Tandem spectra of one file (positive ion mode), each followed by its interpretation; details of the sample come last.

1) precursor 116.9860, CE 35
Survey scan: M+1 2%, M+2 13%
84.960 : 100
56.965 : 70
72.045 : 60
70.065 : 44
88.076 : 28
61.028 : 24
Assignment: Reads as inorganic or metal-containing ion. A better scan would help confirm this. Retention 4.6 min.

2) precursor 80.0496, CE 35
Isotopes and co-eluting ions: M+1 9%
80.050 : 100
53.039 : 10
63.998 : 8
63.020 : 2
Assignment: Ion formula probably C5H6N+. Retention 4.6 min.

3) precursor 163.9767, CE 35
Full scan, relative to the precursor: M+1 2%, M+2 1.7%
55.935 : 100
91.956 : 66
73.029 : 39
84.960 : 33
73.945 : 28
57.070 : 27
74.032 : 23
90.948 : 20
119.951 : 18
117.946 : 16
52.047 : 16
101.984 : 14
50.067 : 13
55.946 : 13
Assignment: Reads as inorganic or metal-containing ion. Retention 4.6 min.

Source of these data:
Sample origin: Vibrio cholerae
MS platform: Thermo Fusion Orbitrap
Material: bacterial cells
Method: rp pos
Strain: N16961 background
Sample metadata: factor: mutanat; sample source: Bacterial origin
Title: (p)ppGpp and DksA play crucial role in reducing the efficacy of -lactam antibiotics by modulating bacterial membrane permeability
